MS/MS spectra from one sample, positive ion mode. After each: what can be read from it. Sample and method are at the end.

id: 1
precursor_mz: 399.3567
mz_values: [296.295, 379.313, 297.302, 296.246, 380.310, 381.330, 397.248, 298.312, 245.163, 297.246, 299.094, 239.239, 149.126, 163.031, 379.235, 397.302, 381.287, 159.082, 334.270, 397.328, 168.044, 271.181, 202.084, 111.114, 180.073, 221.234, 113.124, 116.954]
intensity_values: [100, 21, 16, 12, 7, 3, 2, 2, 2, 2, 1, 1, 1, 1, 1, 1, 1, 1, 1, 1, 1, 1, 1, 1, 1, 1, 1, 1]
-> Likely pendecamaine, CCCCCCCCCCCCCCCC(=O)NCCC[N+](C)(C)CC(=O)[O-] or a close isomer (C23H46N2O3, [M+H]+). Eluted at 6.0 min.
Chance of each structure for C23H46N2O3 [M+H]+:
- pendecamaine, CCCCCCCCCCCCCCCC(=O)NCCC[N+](C)(C)CC(=O)[O-], p=78%
- none of these, p=22%
Annotated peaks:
- 296.295: C19H38NO+

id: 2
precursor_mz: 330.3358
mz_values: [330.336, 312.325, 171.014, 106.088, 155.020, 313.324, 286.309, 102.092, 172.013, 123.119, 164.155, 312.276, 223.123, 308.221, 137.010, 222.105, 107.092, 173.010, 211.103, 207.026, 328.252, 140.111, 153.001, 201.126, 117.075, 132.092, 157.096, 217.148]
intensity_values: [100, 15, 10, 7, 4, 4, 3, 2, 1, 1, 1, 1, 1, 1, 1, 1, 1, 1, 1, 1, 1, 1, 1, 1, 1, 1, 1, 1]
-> Ion formula C20H44NO2+; adduct and structure open. Eluted at 6.1 min.

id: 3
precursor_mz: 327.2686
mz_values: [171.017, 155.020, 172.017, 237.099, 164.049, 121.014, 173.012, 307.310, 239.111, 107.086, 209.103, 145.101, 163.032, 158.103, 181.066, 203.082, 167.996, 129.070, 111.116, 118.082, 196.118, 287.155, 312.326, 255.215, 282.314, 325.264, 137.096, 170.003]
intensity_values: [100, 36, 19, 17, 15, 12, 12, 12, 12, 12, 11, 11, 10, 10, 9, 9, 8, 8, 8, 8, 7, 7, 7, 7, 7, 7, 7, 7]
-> Fragments with one fitting formula: 145.101 C11H13+, 129.070 C10H9+, 107.086 C8H11+. No formula scored well. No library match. Eluted at 6.4 min.

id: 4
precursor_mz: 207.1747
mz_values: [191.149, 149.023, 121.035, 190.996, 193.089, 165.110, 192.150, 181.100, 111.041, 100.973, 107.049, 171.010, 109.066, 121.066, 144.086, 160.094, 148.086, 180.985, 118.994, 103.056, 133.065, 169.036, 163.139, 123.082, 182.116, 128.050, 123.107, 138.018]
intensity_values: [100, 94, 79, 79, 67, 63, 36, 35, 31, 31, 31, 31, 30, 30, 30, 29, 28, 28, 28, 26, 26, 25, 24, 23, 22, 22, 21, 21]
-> Best ion formula, uncertain: C14H23O+. Much of the strong signal is not assigned to this ion. Eluted at 6.4 min.

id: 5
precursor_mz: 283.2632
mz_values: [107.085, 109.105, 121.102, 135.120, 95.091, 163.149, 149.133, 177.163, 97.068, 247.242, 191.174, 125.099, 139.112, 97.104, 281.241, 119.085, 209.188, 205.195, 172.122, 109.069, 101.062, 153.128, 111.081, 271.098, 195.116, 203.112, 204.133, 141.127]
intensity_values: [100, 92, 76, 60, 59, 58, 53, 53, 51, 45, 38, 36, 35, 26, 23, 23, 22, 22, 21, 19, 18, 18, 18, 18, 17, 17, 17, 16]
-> Ion formula C18H35O2+; adduct and structure open. Much of the strong signal is not assigned to this ion. Eluted at 6.6 min.

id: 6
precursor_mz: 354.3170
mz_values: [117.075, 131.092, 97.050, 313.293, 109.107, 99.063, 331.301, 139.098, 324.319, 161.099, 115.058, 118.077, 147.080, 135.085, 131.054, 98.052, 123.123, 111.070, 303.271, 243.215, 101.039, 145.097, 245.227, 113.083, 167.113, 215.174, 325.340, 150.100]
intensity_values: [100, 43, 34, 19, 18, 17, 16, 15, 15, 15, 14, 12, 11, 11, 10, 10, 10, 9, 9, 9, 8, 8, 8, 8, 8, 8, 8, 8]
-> Fragments with one fitting formula: 145.097 C6H13N2O2+, 139.098 C6H11N4+, 101.039 C8H5+. No formula scored well. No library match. Eluted at 6.6 min.

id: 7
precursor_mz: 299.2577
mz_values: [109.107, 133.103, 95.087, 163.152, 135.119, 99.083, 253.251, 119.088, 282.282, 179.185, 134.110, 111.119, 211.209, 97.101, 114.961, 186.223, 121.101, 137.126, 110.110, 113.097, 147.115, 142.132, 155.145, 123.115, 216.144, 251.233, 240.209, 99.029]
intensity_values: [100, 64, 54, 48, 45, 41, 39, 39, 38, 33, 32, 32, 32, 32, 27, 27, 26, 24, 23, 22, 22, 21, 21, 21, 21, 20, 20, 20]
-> Ion formula C18H35O3+; adduct and structure open. Eluted at 6.7 min.

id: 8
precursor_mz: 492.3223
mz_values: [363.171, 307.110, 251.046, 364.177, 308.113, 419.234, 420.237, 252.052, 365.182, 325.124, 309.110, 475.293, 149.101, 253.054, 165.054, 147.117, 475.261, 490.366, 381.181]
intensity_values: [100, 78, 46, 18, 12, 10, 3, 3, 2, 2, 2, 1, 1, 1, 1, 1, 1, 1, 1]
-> [M+NH4]+ of C28H43O4P; best candidate, uncertain: bis(2,4-ditert-butylphenyl) hydrogen phosphate, CC(C)(C)c1ccc(OP(=O)(O)Oc2ccc(C(C)(C)C)cc2C(C)(C)C)c(C(C)(C)C)c1. Eluted at 7.1 min.
Chance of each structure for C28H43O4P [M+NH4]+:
- bis(2,4-ditert-butylphenyl) hydrogen phosphate, CC(C)(C)c1ccc(OP(=O)(O)Oc2ccc(C(C)(C)C)cc2C(C)(C)C)c(C(C)(C)C)c1, p=63%
- bis(2,6-ditert-butylphenyl) hydrogen phosphate, CC(C)(C)c1cccc(C(C)(C)C)c1OP(=O)(O)Oc1c(C(C)(C)C)cccc1C(C)(C)C, p=4%
- bis(3,5-ditert-butylphenyl) hydrogen phosphate, CC(C)(C)c1cc(OP(=O)(O)Oc2cc(C(C)(C)C)cc(C(C)(C)C)c2)cc(C(C)(C)C)c1, p=3%
- none of these, p=30%
Annotated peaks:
- 251.046: C12H12O4P+
- 307.110: C16H20O4P+
- 363.171: C20H28O4P+
- 419.234: C24H36O4P+ loss of C4H11N

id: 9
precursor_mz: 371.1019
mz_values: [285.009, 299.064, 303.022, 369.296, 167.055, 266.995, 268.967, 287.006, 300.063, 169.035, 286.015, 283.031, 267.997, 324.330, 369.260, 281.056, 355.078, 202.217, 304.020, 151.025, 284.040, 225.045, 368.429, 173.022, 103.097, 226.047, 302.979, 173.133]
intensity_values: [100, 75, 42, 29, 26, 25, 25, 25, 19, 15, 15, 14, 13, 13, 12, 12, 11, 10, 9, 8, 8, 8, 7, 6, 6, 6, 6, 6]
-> Likely siloxane background ion. Eluted at 7.1 min.

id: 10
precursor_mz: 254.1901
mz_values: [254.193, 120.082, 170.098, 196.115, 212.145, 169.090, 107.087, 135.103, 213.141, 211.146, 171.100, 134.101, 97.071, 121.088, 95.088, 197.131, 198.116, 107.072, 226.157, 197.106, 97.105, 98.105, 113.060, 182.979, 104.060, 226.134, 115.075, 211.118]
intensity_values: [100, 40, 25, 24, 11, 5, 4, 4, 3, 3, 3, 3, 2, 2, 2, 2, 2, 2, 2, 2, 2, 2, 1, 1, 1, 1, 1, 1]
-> Losses from the precursor: C3H6 to 212.145. Fragments with one fitting formula: 107.087 C8H11+. No formula scored well. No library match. Eluted at 7.2 min.

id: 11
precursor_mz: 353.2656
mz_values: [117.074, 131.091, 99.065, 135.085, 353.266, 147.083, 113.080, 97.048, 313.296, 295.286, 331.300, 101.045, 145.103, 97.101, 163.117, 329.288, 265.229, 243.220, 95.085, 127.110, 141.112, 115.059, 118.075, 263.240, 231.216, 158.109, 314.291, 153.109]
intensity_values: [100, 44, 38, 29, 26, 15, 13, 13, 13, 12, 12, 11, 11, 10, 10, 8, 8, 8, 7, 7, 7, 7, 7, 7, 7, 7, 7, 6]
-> Fragments with one fitting formula: 97.101 C7H13+, 95.085 C7H11+. No formula scored well. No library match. Eluted at 7.3 min.

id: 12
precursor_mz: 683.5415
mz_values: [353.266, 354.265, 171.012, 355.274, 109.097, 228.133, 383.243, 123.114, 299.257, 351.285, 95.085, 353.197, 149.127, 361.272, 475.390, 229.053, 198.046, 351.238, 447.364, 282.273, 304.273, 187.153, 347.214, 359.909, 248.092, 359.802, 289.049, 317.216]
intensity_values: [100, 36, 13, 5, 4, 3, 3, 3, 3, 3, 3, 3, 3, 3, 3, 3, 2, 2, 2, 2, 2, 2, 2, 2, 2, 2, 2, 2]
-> Best ion formula, uncertain: C38H76NaO8+. This spectrum alone may not be enough to confirm it. Eluted at 7.3 min.
Annotated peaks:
- 353.266: C19H38NaO4+

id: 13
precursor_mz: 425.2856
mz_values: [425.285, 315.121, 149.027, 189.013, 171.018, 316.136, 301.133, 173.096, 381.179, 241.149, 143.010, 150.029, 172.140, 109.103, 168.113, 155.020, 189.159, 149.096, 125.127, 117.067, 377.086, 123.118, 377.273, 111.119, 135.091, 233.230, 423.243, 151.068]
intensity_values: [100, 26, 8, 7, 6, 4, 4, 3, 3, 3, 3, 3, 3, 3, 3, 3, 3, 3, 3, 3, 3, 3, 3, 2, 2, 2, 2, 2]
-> Fragments with one fitting formula: 168.113 C8H14N3O+, 123.118 C9H15+. No formula scored well. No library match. Eluted at 7.5 min.

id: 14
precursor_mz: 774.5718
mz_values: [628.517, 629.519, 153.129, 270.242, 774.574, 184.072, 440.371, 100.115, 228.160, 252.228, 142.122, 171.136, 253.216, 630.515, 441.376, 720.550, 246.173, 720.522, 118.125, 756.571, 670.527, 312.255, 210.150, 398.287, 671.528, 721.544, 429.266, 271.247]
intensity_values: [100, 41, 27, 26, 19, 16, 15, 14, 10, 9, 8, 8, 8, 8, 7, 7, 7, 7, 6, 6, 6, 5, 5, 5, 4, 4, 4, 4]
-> [M+H]+ of C42H79NO11; a weak lead is Rhizoleucinoside, CCCCCCCC(CC(=O)NC(CO)CC(C)C)OC(=O)CC(CCCCCCC)OC(=O)CC(CCCCCCC)OC1OC(C)C(O)C(O)C1O or something close to it. Likely class: Fatty Acyls. Eluted at 7.5 min.
Chance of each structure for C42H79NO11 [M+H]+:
- Rhizoleucinoside, CCCCCCCC(CC(=O)NC(CO)CC(C)C)OC(=O)CC(CCCCCCC)OC(=O)CC(CCCCCCC)OC1OC(C)C(O)C(O)C1O, p=58%
- none of these, p=42%
Annotated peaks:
- 142.122: C8H16NO+
- 210.150: C12H20NO2+
- 228.160: C12H22NO3+
- 253.216: C16H29O2+
- 270.242: C16H32NO2+
- 312.255: C18H34NO3+
- 398.287: C29H36N+
- 628.517: C36H70NO7+
- 630.515: C39H68NO5+
- 670.527: C38H72NO8+
- 721.544: C39H77O11+ loss of C3H3N
- 774.574: C42H80NO11+ (precursor)

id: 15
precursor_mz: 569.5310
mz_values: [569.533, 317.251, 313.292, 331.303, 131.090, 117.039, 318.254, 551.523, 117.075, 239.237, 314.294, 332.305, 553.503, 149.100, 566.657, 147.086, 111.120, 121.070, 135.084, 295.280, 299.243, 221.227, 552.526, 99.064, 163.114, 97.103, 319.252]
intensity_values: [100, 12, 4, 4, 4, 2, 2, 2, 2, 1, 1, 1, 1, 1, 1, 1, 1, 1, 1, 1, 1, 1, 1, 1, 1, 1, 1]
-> Losses from the precursor: H2O to 551.523. Tentative formulas, best first: C39H69O2+ (42% of fragment height). Top candidate: [M+H]+ of C39H68O2. Assuming C39H69O2+: fragment formulas: 553.503 C38H65O2+, 551.523 C39H67O+, 331.303 C23H39O+, 317.251 C21H33O2+, 313.292 C23H37+, 239.237 C16H31O+, 221.227 C16H29+, 97.103 C7H13+. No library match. Eluted at 7.7 min.

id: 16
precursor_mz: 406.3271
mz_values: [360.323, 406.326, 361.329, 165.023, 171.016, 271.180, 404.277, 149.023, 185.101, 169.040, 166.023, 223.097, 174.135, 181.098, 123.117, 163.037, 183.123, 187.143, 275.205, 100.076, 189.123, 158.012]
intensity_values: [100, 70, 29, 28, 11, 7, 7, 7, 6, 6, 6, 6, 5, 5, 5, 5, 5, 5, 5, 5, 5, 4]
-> Losses from the precursor: CH2O2 to 360.323. Fragments with one fitting formula: 174.135 C6H16N5O+, 123.117 C9H15+. Tentative formulas, best first: C20H44N3O5+ (57% of fragment height). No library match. Eluted at 7.8 min.

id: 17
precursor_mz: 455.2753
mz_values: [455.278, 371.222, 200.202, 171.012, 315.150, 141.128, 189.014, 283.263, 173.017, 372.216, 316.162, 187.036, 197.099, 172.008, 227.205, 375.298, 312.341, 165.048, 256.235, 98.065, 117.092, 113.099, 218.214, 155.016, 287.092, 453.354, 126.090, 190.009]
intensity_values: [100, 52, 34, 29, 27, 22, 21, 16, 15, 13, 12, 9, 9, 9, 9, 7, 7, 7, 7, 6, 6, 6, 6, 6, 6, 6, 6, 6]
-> Fragments with one fitting formula: 141.128 C9H17O+, 117.092 C6H13O2+. No formula scored well. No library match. Eluted at 7.8 min.

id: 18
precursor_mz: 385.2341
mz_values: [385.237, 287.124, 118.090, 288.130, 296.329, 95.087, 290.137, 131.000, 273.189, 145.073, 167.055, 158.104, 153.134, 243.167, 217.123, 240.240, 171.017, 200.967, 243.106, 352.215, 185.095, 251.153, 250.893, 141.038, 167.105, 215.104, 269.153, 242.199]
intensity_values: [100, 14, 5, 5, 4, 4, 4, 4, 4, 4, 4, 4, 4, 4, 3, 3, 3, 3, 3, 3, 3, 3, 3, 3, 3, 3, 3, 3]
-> Best ion formula, uncertain: C22H34NaO4+. Eluted at 8.0 min.

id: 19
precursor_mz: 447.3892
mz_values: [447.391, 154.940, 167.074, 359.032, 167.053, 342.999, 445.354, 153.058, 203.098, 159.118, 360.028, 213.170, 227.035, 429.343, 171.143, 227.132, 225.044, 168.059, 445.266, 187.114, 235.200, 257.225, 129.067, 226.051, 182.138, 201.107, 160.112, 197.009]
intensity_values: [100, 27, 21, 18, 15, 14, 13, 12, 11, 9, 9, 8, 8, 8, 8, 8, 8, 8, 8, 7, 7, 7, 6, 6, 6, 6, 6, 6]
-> Fragments with one fitting formula: 160.112 C11H14N+, 159.118 C12H15+. No formula scored well. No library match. Eluted at 8.1 min.

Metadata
Mass spectrometer: maXis
Study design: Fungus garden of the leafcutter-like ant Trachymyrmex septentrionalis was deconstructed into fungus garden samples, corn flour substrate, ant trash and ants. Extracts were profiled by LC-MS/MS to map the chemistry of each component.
Run type: blank
Method: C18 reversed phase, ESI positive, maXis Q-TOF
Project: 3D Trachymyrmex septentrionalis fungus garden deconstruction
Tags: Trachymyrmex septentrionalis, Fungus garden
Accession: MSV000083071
